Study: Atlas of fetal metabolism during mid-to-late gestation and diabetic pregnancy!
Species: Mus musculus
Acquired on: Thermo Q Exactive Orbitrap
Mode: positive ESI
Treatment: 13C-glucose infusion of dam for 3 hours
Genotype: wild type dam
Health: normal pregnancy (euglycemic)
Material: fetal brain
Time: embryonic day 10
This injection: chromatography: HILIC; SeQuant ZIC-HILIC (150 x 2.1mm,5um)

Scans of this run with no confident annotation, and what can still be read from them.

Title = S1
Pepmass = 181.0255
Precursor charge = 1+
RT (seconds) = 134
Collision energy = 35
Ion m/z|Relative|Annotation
181.026|100|C5H10O5P+ (precursor)
83.050|12|C5H7O+ (H3PO4 lost)
151.015|5|C4H8O4P+ (CH2O lost)
98.984|5|H4O4P+ (C5H6O lost)
71.050|3|C4H7O+ (CH3O4P lost)
97.005|1|CH6O3P+ (C4H4O2 lost)
123.080|1|
55.055|1|C4H7+ (CH3O5P lost)
$$$$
C5H10O5P+; most likely C5H9O5P as [M+H]+. No structure assigned.
Chance of each structure for C5H9O5P [M+H]+: O=P12OCC(CO)(CO1)CO2: 0.31 | O=P1(O)OCC2(COC2)CO1 (in silico): 0.06 | other: 0.63

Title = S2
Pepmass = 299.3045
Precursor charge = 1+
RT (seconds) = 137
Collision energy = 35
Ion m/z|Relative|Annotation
83.086|100|C6H11+
97.101|94|C7H13+
136.062|71|
135.117|65|C10H15+ (C8H24N2O lost)
69.070|62|C5H9+
95.086|48|C7H11+
121.101|47|C9H13+ (C9H26N2O lost)
149.132|45|C11H17+ (C7H22N2O lost)
111.117|44|C8H15+ (C10H24N2O lost)
282.278|43|C18H36NO+ (NH3 lost)
81.070|41|C6H9+
109.101|41|C8H13+ (C10H26N2O lost)
247.241|40|
114.091|37|C6H12NO+ (C12H27N lost)
100.076|34|C5H10NO+ (C13H29N lost)
137.066|29|
71.086|28|C5H11+
111.081|28|C7H11O+ (C11H28N2 lost)
107.086|25|C8H11+ (C10H28N2O lost)
265.252|25|
97.065|25|C6H9O+
123.117|24|C9H15+ (C9H24N2O lost)
125.096|24|C8H13O+ (C10H26N2 lost)
128.107|23|C7H14NO+ (C11H25N lost)
85.102|23|C6H13+
163.148|22|C12H19+ (C6H20N2O lost)
93.070|18|C7H9+
57.071|18|C4H9+
$$$$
Best ion formula, uncertain: C18H39N2O+.
Chance of each structure for C18H38N2O [M+H]+: 12-aminooctadecanamide, CCCCCCC(N)CCCCCCCCCCC(N)=O: 0.15 | other: 0.85

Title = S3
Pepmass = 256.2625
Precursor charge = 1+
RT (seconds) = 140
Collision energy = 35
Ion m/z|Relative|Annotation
256.263|100|C16H34NO+ (precursor)
88.076|9|C4H10NO+ (C12H24 lost)
174.148|8|
102.092|6|C5H12NO+ (C11H22 lost)
116.107|3|C6H14NO+ (C10H20 lost)
74.061|2|C3H8NO+ (C13H26 lost)
156.138|2|C9H18NO+ (C7H16 lost)
57.070|2|C4H9+ (C12H25NO lost)
193.133|2|
71.086|2|C5H11+ (C11H23NO lost)
239.139|1|
100.076|1|C5H10NO+ (C11H24 lost)
133.085|1|
85.101|1|C6H13+ (C10H21NO lost)
130.122|1|C7H16NO+ (C9H18 lost)
98.097|1|C6H12N+ (C10H22O lost)
83.086|1|C6H11+ (C10H23NO lost)
95.086|1|C7H11+ (C9H23NO lost)
144.138|1|C8H18NO+ (C8H16 lost)
114.091|1|C6H12NO+ (C10H22 lost)
89.060|1|
$$$$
[M+H]+ of C16H33NO; probably Palmitamide, CCCCCCCCCCCCCCCC(N)=O or a near isomer.
Chance of each structure for C16H33NO [M+H]+: Palmitamide, CCCCCCCCCCCCCCCC(N)=O: 0.87 | other: 0.13

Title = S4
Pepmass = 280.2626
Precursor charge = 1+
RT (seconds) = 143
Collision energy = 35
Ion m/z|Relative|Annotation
95.086|100|C7H11+ (C11H23NO lost)
81.070|90|C6H9+ (C12H25NO lost)
109.101|68|C8H13+ (C10H21NO lost)
69.070|63|C5H9+
83.086|62|C6H11+ (C12H23NO lost)
97.101|47|C7H13+ (C11H21NO lost)
67.055|41|C5H7+
133.101|37|C10H13+ (C8H21NO lost)
123.117|37|C9H15+ (C9H19NO lost)
245.226|32|C18H29+ (H2O + NH3 lost)
263.236|32|C18H31O+ (NH3 lost)
147.116|29|C11H15+ (C7H19NO lost)
119.086|28|C9H11+ (C9H23NO lost)
121.101|27|C9H13+ (C9H21NO lost)
107.086|25|C8H11+ (C10H23NO lost)
161.132|24|
135.117|23|C10H15+ (C8H19NO lost)
149.132|21|C11H17+ (C7H17NO lost)
137.132|20|C10H17+ (C8H17NO lost)
100.076|20|C5H10NO+ (C13H24 lost)
93.070|19|C7H9+ (C11H25NO lost)
175.148|18|
97.065|16|C6H9O+ (C12H25N lost)
114.091|15|C6H12NO+ (C12H22 lost)
105.070|15|C8H9+ (C10H25NO lost)
163.148|14|C12H19+ (C6H15NO lost)
71.086|14|C5H11+
91.054|14|C7H7+ (C11H27NO lost)
$$$$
Tentatively the lipid FA 18:2 amide (C18H33NO, [M+H]+).

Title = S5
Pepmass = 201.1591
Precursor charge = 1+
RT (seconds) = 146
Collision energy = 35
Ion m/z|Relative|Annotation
184.133|100|C10H18NO2+ (NH3 lost)
121.101|27|C9H13+ (CH8N2O2 lost)
139.111|23|C9H15O+ (CH6N2O lost)
156.138|17|C9H18NO+ (CH3NO lost)
138.127|14|C9H16N+ (CH5NO2 lost)
166.122|9|C10H16NO+ (H2O + NH3 lost)
149.096|9|
97.101|5|C7H13+ (C3H8N2O2 lost)
167.106|5|
81.070|4|C6H9+ (C4H12N2O2 lost)
97.065|3|
93.070|3|
69.070|3|
185.117|3|
107.086|2|
111.117|2|
100.076|2|
$$$$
Tentatively decanediamide, NC(=O)CCCCCCCCC(N)=O (C10H20N2O2, [M+H]+). Class: Fatty Acyls.
Chance of each structure for C10H20N2O2 [M+H]+: decanediamide, NC(=O)CCCCCCCCC(N)=O: 0.63 | 2-methylnonanediamide, CC(CCCCCCC(N)=O)C(N)=O: 0.03 | other: 0.34

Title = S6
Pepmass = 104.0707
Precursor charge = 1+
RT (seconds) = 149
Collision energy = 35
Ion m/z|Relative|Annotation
86.060|100|C4H8NO+ (H2O lost)
104.071|88|C4H10NO2+ (precursor)
57.034|17|C3H5O+ (CH5NO lost)
58.066|10|C3H8N+ (CH2O2 lost)
87.999|3|
99.883|3|
$$$$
[M+H]+ of C4H9NO2; a weak lead is 3-aminoisobutanoic acid, CC(CN)C(=O)O or something close to it.
Chance of each structure for C4H9NO2 [M+H]+: 3-aminoisobutanoic acid, CC(CN)C(=O)O: 0.40 | other: 0.60

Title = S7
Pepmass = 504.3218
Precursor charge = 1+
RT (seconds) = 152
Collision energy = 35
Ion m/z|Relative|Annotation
375.171|100|C21H28O4P+ (C8H19N lost)
319.109|43|C17H20O4P+ (C12H27N lost)
263.046|10|C13H12O4P+
431.234|6|C25H36O4P+ (C4H11N lost)
57.071|4|C4H9+
$$$$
Tentatively CC(C)(C)c1cc2c(c(C(C)(C)C)c1)OP(=O)(O)Oc1c(cc(C(C)(C)C)cc1C(C)(C)C)C2 (C29H43O4P, [M+NH4]+).
Chance of each structure for C29H43O4P [M+NH4]+: CC(C)(C)c1cc2c(c(C(C)(C)C)c1)OP(=O)(O)Oc1c(cc(C(C)(C)C)cc1C(C)(C)C)C2: 0.61 | other: 0.39

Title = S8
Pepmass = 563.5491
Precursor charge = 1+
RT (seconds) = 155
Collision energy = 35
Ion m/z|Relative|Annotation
97.101|100|C7H13+
83.086|89|C6H11+
247.241|64|C18H31+
69.070|61|C5H9+
95.086|61|C7H11+
111.117|61|C8H15+
135.117|58|C10H15+
282.278|58|C18H36NO+
149.132|47|C11H17+
114.091|45|C6H12NO+
265.252|45|C18H33O+
121.101|44|C9H13+
109.101|42|C8H13+
81.070|42|C6H9+
111.080|32|C7H11O+
100.076|30|C5H10NO+
128.107|30|C7H14NO+
163.148|29|C12H19+
71.086|29|C5H11+
97.065|27|C6H9O+
125.096|24|C8H13O+
107.086|24|C8H11+
85.101|21|C6H13+
139.111|20|C9H15O+
123.117|20|C9H15+
57.071|20|C4H9+
125.132|19|C9H17+
191.179|17|C14H23+
$$$$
The ion is C36H71N2O2+. A better scan would help confirm this.

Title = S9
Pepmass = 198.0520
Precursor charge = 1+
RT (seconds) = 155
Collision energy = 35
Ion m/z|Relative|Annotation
181.026|100|C5H10O5P+ (NH3 lost)
$$$$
Best ion formula, uncertain: C5H13NO5P+.

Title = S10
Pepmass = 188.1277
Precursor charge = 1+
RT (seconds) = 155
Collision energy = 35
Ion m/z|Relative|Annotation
170.117|100|C9H16NO2+ (H2O lost)
125.096|60|C8H13O+ (CH5NO2 lost)
107.086|36|C8H11+ (CH7NO3 lost)
142.122|33|C8H16NO+ (CH2O2 lost)
97.101|30|C7H13+ (C2H5NO3 lost)
135.080|29|C9H11O+ (2 H2O + NH3 lost)
153.091|23|C9H13O2+ (H2O + NH3 lost)
124.112|17|C8H14N+ (CH2O2 + H2O lost)
83.086|16|C6H11+ (C3H7NO3 lost)
152.107|10|C9H14NO+ (2 H2O lost)
171.121|8|
170.080|7|
93.070|6|C7H9+ (C2H9NO3 lost)
79.055|6|C6H7+ (C3H11NO3 lost)
171.102|5|C9H15O3+ (NH3 lost)
109.102|5|C8H13+ (CH5NO3 lost)
111.081|3|
67.055|3|
100.112|3|
100.076|2|
124.103|2|
81.071|2|
135.117|2|
153.127|2|
69.071|2|
86.061|2|
$$$$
Tentatively 9-amino-9-oxononanoic acid, NC(=O)CCCCCCCC(=O)O (C9H17NO3, [M+H]+).
Chance of each structure for C9H17NO3 [M+H]+: 9-amino-9-oxononanoic acid, NC(=O)CCCCCCCC(=O)O: 0.53 | 8-amino-7-oxononanoic acid, CC(N)C(=O)CCCCCC(=O)O: 0.07 | 8-amino-2-methyl-8-oxooctanoic acid, CC(CCCCCC(N)=O)C(=O)O: 0.05 | other: 0.35

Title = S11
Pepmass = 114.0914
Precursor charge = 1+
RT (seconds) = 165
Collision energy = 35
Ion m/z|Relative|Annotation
70.066|100|C4H8N+ (C2H4O lost)
88.076|78|C4H10NO+ (C2H2 lost)
98.060|38|C5H8NO+ (CH4 lost)
71.049|35|C4H7O+ (C2H5N lost)
99.044|32|
78.991|30|
$$$$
C6H12NO+; most likely C6H11NO as [M+H]+. No structure assigned.

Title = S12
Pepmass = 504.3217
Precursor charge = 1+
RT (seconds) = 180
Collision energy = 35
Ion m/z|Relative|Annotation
375.171|100|C21H28O4P+ (C8H19N lost)
319.108|44|C17H20O4P+ (C12H27N lost)
263.046|10|C13H12O4P+
431.233|7|C25H36O4P+ (C4H11N lost)
57.070|5|C4H9+
$$$$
Tentatively CC(C)(C)c1cc2c(c(C(C)(C)C)c1)OP(=O)(O)Oc1c(cc(C(C)(C)C)cc1C(C)(C)C)C2 (C29H43O4P, [M+NH4]+).
Chance of each structure for C29H43O4P [M+NH4]+: CC(C)(C)c1cc2c(c(C(C)(C)C)c1)OP(=O)(O)Oc1c(cc(C(C)(C)C)cc1C(C)(C)C)C2: 0.62 | other: 0.38

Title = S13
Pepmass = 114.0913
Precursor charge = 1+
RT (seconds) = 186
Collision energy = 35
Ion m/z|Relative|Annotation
70.066|100|C4H8N+ (C2H4O lost)
88.076|41|C4H10NO+ (C2H2 lost)
98.060|38|C5H8NO+ (CH4 lost)
98.097|24|
$$$$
C6H12NO+; most likely C6H11NO as [M+H]+. No structure assigned.
Chance of each structure for C6H13NO2 [M+H-H2O]+: 4-(2-Hydroxyethyl)morpholine, OCCN1CCOCC1: 0.10 | other: 0.90

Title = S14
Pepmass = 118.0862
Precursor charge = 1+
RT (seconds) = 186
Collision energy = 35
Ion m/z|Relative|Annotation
74.060|100|C3H8NO+ (C2H4O lost)
102.055|34|C4H8NO2+ (CH4 lost)
54.709|21|
78.849|17|
71.828|17|
$$$$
The ion is C5H12NO2+.

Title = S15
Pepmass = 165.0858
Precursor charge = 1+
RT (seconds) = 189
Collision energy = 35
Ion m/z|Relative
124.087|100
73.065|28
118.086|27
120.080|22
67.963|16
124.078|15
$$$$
Fragments with one fitting formula: 118.086 C5H12NO2+. The spectrum may be mixed.

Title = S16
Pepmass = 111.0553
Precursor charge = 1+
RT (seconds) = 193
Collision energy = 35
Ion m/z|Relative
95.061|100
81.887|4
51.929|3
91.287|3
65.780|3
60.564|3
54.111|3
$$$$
The ion is C5H7N2O+. A better scan would help confirm this.

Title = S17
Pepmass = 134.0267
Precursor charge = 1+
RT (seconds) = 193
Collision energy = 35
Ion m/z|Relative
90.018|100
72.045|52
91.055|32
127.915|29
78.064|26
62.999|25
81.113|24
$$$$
Best ion formula, uncertain: C4H8NO2S+. A better scan would help confirm this. Some main peaks are unassigned, so the spectrum may be mixed.

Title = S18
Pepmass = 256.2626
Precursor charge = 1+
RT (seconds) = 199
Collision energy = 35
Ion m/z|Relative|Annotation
256.263|100|C16H34NO+ (precursor)
193.133|11|
88.076|9|C4H10NO+ (C12H24 lost)
102.092|7|C5H12NO+ (C11H22 lost)
239.138|6|
116.107|2|C6H14NO+ (C10H20 lost)
174.149|2|
57.071|2|C4H9+ (C12H25NO lost)
74.061|2|C3H8NO+ (C13H26 lost)
71.086|1|C5H11+ (C11H23NO lost)
130.122|1|C7H16NO+ (C9H18 lost)
89.060|1|
156.138|1|C9H18NO+ (C7H16 lost)
212.032|1|
212.127|1|
100.076|1|C5H10NO+ (C11H24 lost)
58.066|1|C3H8N+ (C13H26O lost)
72.081|1|C4H10N+ (C12H24O lost)
97.101|1|C7H13+ (C9H21NO lost)
69.070|1|C5H9+ (C11H25NO lost)
238.253|1|C16H32N+ (H2O lost)
221.128|1|
85.102|1|C6H13+ (C10H21NO lost)
83.086|1|C6H11+ (C10H23NO lost)
$$$$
[M+H]+ of C16H33NO; probably Palmitamide, CCCCCCCCCCCCCCCC(N)=O or a near isomer.
Chance of each structure for C16H33NO [M+H]+: Palmitamide, CCCCCCCCCCCCCCCC(N)=O: 0.88 | other: 0.12

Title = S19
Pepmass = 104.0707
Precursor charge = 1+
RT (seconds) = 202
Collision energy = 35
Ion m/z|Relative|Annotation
86.060|100|C4H8NO+ (H2O lost)
104.071|83|C4H10NO2+ (precursor)
57.034|15|C3H5O+ (CH5NO lost)
58.066|9|C3H8N+ (CH2O2 lost)
86.038|3|
75.045|3|
$$$$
[M+H]+ of C4H9NO2; a weak lead is 3-aminoisobutanoic acid, CC(CN)C(=O)O or something close to it.
Chance of each structure for C4H9NO2 [M+H]+: 3-aminoisobutanoic acid, CC(CN)C(=O)O: 0.40 | other: 0.60
